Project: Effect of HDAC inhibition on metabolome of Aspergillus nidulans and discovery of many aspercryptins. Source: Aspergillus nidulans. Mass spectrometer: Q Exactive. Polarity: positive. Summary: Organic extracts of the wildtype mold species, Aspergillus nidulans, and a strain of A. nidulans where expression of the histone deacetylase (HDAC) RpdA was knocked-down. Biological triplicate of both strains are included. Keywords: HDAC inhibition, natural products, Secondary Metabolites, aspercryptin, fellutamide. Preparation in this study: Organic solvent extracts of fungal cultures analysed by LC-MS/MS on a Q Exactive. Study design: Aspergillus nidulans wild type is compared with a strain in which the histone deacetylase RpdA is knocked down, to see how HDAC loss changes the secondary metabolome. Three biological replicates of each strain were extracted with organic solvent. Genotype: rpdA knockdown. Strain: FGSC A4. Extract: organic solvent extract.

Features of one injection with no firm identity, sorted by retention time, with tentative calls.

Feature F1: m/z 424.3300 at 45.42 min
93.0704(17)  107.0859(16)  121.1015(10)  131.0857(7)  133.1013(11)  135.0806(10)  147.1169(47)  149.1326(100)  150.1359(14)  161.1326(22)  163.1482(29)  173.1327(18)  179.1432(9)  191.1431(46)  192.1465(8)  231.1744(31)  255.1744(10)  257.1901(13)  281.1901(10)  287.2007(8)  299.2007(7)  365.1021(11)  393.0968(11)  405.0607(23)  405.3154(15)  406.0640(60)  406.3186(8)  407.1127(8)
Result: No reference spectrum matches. Formula: undetermined. By mass alone: 173.1327 C13H17+, 163.1482 C12H19+, 161.1326 C12H17+, 149.1326 C11H17+, 147.1169 C11H15+, 135.0806 C9H11O+, 133.1013 C10H13+, 131.0857 C10H11+, 121.1015 C9H13+, 107.0859 C8H11+, 93.0704 C7H9+.

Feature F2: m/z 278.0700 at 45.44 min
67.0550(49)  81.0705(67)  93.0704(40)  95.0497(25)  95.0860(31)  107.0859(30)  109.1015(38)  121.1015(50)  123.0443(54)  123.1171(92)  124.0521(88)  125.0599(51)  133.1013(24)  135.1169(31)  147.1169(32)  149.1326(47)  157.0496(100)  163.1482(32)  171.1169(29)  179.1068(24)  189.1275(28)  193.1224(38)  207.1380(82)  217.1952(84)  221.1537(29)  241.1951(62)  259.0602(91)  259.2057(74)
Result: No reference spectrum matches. Formula: undetermined. By mass alone: 133.1013 C10H13+, 125.0599 C7H9O2+, 123.1171 C9H15+, 123.0443 C7H7O2+, 121.1015 C9H13+, 109.1015 C8H13+, 107.0859 C8H11+, 95.0860 C7H11+, 95.0497 C6H7O+, 93.0704 C7H9+, 81.0705 C6H9+, 67.0550 C5H7+.

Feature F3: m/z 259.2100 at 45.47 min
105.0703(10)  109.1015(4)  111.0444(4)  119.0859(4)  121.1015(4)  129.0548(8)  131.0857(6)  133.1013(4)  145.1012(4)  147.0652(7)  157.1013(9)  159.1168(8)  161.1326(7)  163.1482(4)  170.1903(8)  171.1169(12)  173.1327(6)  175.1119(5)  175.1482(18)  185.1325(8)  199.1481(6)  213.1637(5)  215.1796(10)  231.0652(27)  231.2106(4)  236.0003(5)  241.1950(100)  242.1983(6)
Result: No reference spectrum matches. Formula: undetermined.

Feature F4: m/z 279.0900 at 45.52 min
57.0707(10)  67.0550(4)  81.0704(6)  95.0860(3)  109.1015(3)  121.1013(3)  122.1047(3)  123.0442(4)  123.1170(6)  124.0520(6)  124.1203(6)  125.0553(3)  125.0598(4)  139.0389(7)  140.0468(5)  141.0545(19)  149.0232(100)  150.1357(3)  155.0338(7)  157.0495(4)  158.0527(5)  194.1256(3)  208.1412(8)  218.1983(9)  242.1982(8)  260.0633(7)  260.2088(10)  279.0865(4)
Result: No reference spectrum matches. Formula: undetermined. By mass alone: 123.1170 C9H15+, 81.0704 C6H9+.

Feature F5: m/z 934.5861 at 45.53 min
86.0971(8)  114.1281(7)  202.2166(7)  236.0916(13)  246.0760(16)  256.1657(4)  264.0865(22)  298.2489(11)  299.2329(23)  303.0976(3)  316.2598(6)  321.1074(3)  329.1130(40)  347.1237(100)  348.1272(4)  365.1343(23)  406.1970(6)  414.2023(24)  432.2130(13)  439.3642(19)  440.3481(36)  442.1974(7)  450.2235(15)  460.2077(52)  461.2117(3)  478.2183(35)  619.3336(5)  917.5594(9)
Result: [M+H]+ of C47H79N7O12; a weak lead is Aspercryptin, CCCCCCCCCCC(CO)NC(=O)C(CC(N)=O)NC(=O)C(CCCCCC)NC(=O)C(NC(=O)C(NC(=O)C(CO)N1Cc2c(cc(O)c(C)c2OC)C1=O)C(C)O)C(C)CC or something close to it.
Peaks:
- m/z 86.0971 C5H12N+
- m/z 114.1281 C7H16N+
- m/z 202.2166 C12H28NO+
- m/z 236.0916 C12H14NO4+
- m/z 256.1657 C12H22N3O3+
- m/z 316.2598 C16H34N3O3+
- m/z 329.1130 C15H15N5O4+•
- m/z 440.3481 C22H44N6O3+•
- m/z 917.5594 C47H77N6O12+ (NH3 lost)
Ranked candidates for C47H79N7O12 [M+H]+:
- 0.63 Aspercryptin, CCCCCCCCCCC(CO)NC(=O)C(CC(N)=O)NC(=O)C(CCCCCC)NC(=O)C(NC(=O)C(NC(=O)C(CO)N1Cc2c(cc(O)c(C)c2OC)C1=O)C(C)O)C(C)CC
- 0.37 something else

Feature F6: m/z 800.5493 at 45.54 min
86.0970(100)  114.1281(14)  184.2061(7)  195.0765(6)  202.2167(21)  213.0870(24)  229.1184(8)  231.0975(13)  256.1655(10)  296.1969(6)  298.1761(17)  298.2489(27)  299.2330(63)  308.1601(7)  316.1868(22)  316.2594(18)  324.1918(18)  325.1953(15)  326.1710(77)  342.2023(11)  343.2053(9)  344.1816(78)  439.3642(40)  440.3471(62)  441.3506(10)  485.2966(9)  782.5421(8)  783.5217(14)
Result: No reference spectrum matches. Formula: undetermined. By mass alone: 114.1281 C7H16N+, 86.0970 C5H12N+. Possible markers: 86.0970 (leucine or isoleucine immonium).

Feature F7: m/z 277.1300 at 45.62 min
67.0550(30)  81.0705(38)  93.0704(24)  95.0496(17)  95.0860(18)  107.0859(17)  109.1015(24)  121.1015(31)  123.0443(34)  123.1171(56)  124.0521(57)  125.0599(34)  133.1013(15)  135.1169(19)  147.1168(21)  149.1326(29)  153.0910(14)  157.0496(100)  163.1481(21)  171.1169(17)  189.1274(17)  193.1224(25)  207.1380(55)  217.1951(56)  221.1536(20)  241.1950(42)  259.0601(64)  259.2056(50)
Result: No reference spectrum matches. Formula: undetermined. By mass alone: 171.1169 C13H15+, 147.1168 C11H15+, 135.1169 C10H15+, 133.1013 C10H13+, 125.0599 C7H9O2+, 123.1171 C9H15+, 121.1015 C9H13+, 109.1015 C8H13+, 107.0859 C8H11+, 95.0860 C7H11+, 95.0496 C6H7O+, 93.0704 C7H9+, 81.0705 C6H9+, 67.0550 C5H7+.

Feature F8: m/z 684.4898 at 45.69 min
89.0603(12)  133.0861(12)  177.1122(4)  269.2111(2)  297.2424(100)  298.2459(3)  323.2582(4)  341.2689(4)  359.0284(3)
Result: Likely formula C34H66O12 ([M+NH4]+, ion C34H70NO12+).
Peaks:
- m/z 89.0603 C4H9O2+
- m/z 133.0861 C6H13O3+
- m/z 297.2424 C18H33O3+
- m/z 341.2689 C20H37O4+

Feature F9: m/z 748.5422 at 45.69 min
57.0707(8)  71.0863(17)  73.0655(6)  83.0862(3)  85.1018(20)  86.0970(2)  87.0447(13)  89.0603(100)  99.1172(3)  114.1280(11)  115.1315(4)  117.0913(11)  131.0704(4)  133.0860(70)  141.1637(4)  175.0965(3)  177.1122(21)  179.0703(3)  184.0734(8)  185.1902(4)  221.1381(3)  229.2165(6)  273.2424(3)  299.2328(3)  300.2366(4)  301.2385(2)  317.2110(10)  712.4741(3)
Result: [M+NH4]+ of C36H74O14; a weak lead is CCCCCCCCCCOCCOCCOCCOCCOCCOCCOCCOCCOCCOCCOCCOCCOCCO or something close to it.
Peaks:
- m/z 57.0707 C4H9+
- m/z 71.0863 C5H11+
- m/z 73.0655 C4H9O+
- m/z 85.1018 C6H13+
- m/z 87.0447 C4H7O2+
- m/z 89.0603 C4H9O2+
- m/z 117.0913 C6H13O2+
- m/z 133.0860 C6H13O3+
- m/z 141.1637 C10H21+
- m/z 177.1122 C8H17O4+
- m/z 185.1902 C12H25O+
- m/z 229.2165 C14H29O2+
Ranked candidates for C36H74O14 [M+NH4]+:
- 0.58 CCCCCCCCCCOCCOCCOCCOCCOCCOCCOCCOCCOCCOCCOCCOCCOCCO
- 0.42 something else

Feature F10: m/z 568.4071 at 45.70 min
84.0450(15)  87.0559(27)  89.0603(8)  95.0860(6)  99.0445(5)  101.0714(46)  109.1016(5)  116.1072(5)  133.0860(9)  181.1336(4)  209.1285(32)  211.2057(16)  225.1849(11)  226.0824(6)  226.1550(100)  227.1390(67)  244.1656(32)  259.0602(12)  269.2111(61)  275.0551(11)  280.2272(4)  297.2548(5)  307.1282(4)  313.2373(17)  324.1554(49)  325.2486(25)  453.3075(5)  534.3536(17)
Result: [M+H]+ of C29H53N5O6; probably CCCCCCCCCCCCCC(=O)NC(CC(N)=O)C(=O)NC(CCC(N)=O)C(=O)NC(C=O)CC(C)C or a near isomer.
Peaks:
- m/z 84.0450 C4H6NO+
- m/z 87.0559 C3H7N2O+
- m/z 95.0860 C7H11+
- m/z 99.0445 C5H7O2+
- m/z 101.0714 C4H9N2O+
- m/z 109.1016 C8H13+
- m/z 116.1072 C6H14NO+
- m/z 181.1336 C10H17N2O+
- m/z 209.1285 C11H17N2O2+
- m/z 211.2057 C14H27O+
- m/z 225.1849 C14H25O2+
- m/z 226.0824 C9H12N3O4+
- m/z 226.1550 C11H20N3O2+
- m/z 227.1390 C11H19N2O3+
- m/z 244.1656 C11H22N3O3+
- m/z 259.0602 C14H11O5+
- m/z 275.0551 C14H11O6+
- m/z 280.2272 C17H30NO2+
- m/z 297.2548 C17H33N2O2+
- m/z 324.1554 C15H22N3O5+
- m/z 453.3075 C23H41N4O5+
Ranked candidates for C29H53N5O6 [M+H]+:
- 0.70 CCCCCCCCCCCCCC(=O)NC(CC(N)=O)C(=O)NC(CCC(N)=O)C(=O)NC(C=O)CC(C)C
- 0.30 something else

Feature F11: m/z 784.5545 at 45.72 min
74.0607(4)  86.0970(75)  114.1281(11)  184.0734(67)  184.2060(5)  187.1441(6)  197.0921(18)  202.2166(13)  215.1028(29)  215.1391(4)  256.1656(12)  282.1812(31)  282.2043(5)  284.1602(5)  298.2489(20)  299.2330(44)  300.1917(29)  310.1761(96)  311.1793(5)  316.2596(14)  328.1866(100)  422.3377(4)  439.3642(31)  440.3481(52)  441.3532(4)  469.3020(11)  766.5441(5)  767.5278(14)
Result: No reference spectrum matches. Formula: undetermined. By mass alone: 114.1281 C7H16N+, 86.0970 C5H12N+.

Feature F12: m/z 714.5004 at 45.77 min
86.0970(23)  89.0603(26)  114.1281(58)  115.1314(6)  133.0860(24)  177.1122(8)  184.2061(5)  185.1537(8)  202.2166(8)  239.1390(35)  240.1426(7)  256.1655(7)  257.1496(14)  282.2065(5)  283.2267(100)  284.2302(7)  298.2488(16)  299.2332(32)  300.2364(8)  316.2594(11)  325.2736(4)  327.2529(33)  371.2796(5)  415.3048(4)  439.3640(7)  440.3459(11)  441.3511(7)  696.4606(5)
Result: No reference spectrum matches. Formula: undetermined. By mass alone: 133.0860 C6H13O3+, 114.1281 C7H16N+, 89.0603 C4H9O2+, 86.0970 C5H12N+. Possible markers: 133.0860 (polyethylene glycol unit), 89.0603 (polyethylene glycol unit), 86.0970 (leucine or isoleucine immonium).

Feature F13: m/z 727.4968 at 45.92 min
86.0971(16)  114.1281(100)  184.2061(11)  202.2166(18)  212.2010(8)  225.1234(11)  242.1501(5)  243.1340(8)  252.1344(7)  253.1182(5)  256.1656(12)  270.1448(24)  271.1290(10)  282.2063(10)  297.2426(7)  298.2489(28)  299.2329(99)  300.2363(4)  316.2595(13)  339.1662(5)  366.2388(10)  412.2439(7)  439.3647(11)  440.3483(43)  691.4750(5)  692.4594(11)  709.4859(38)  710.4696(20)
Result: Best ion formula, uncertain: C36H67N6O9+.
Peaks:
- m/z 86.0971 C5H12N+
- m/z 114.1281 C7H16N+
- m/z 184.2061 C12H26N+
- m/z 202.2166 C12H28NO+
- m/z 212.2010 C13H26NO+
- m/z 225.1234 C11H17N2O3+
- m/z 242.1501 C11H20N3O3+
- m/z 243.1340 C11H19N2O4+
- m/z 252.1344 C12H18N3O3+
- m/z 256.1656 C12H22N3O3+
- m/z 270.1448 C12H20N3O4+
- m/z 271.1290 C12H19N2O5+
- m/z 297.2426 C18H33O3+
- m/z 339.1662 C14H27O9+
- m/z 439.3647 C24H47N4O3+
- m/z 692.4594 C36H62N5O8+ (H2O + NH3 lost)
- m/z 709.4859 C36H65N6O8+ (H2O lost)

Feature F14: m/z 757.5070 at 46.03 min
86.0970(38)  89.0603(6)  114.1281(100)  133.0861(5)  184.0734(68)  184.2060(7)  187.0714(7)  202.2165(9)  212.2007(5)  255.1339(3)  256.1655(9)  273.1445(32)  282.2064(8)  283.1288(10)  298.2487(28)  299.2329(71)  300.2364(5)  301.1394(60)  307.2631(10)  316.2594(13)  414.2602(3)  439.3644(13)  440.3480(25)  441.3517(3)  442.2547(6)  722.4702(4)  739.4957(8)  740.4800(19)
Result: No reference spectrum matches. Formula: undetermined. By mass alone: 114.1281 C7H16N+, 89.0603 C4H9O2+, 86.0970 C5H12N+.

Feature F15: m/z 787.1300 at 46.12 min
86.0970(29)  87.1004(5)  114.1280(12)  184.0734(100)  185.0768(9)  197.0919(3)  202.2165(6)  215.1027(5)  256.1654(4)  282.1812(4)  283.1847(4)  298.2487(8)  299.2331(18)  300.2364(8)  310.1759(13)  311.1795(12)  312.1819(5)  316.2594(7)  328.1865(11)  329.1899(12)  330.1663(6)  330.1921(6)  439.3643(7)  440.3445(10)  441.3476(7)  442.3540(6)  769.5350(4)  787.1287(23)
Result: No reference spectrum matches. Formula: undetermined. By mass alone: 114.1280 C7H16N+, 86.0970 C5H12N+.

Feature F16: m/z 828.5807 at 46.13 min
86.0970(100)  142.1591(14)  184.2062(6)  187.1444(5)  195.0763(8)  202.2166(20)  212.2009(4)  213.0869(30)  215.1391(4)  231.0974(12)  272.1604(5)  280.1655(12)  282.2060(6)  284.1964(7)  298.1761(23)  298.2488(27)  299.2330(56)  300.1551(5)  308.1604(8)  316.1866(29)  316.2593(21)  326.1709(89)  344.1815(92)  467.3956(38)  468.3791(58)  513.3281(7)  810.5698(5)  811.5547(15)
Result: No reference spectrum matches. Formula: undetermined. Precursor loses NH3 to 811.5547. By mass alone: 142.1591 C9H20N+, 86.0970 C5H12N+. Possible markers: 86.0970 (leucine or isoleucine immonium).

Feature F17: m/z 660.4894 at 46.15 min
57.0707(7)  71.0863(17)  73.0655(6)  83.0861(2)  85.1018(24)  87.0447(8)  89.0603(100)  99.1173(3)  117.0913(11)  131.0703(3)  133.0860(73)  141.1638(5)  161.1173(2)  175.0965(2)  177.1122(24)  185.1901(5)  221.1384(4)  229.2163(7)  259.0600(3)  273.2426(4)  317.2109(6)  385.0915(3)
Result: [M+NH4]+ of C32H66O12; a weak lead is CCCCCCCCCCOCCOCCOCCOCCOCCOCCOCCOCCOCCOCCOCCO or something close to it. Class: Organooxygen compounds.
Peaks:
- m/z 57.0707 C4H9+
- m/z 71.0863 C5H11+
- m/z 73.0655 C4H9O+
- m/z 85.1018 C6H13+
- m/z 87.0447 C4H7O2+
- m/z 89.0603 C4H9O2+
- m/z 117.0913 C6H13O2+
- m/z 133.0860 C6H13O3+
- m/z 141.1638 C10H21+
- m/z 177.1122 C8H17O4+
- m/z 185.1901 C12H25O+
- m/z 229.2163 C14H29O2+
Ranked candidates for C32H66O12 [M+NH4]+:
- 0.61 CCCCCCCCCCOCCOCCOCCOCCOCCOCCOCCOCCOCCOCCOCCO
- 0.39 something else

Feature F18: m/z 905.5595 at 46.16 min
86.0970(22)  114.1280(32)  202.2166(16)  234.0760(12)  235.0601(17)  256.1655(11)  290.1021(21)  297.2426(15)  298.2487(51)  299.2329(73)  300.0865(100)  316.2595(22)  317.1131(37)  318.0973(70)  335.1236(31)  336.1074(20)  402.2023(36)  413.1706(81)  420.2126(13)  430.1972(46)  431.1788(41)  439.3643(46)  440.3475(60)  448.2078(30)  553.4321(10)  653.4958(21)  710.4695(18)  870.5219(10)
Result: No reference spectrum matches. Formula: undetermined. By mass alone: 114.1280 C7H16N+, 86.0970 C5H12N+. Possible markers: 86.0970 (leucine or isoleucine immonium).

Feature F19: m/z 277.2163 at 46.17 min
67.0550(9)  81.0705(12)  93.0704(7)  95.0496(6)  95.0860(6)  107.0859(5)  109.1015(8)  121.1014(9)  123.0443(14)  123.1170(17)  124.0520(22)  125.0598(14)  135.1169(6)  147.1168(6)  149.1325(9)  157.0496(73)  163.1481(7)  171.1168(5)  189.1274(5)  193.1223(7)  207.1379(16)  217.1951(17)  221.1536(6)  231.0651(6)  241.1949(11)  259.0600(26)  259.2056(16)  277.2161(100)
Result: The ion is C18H29O2+. May be an in-source fragment.
Peaks:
- m/z 67.0550 C5H7+
- m/z 81.0705 C6H9+
- m/z 93.0704 C7H9+
- m/z 95.0496 C6H7O+
- m/z 95.0860 C7H11+
- m/z 107.0859 C8H11+
- m/z 109.1015 C8H13+
- m/z 121.1014 C9H13+
- m/z 123.0443 C7H7O2+
- m/z 123.1170 C9H15+
- m/z 124.0520 C7H8O2+•
- m/z 125.0598 C7H9O2+
- m/z 135.1169 C10H15+
- m/z 147.1168 C11H15+
- m/z 149.1325 C11H17+
- m/z 163.1481 C12H19+
- m/z 189.1274 C13H17O+ (C5H12O lost)
- m/z 193.1223 C12H17O2+ (C6H12 lost)
- m/z 207.1379 C13H19O2+ (C5H10 lost)
- m/z 217.1951 C16H25+ (C2H4O2 lost)
- m/z 221.1536 C14H21O2+ (C4H8 lost)
- m/z 241.1949 C18H25+ (2 H2O lost)
- m/z 259.2056 C18H27O+ (H2O lost)
- m/z 277.2161 precursor
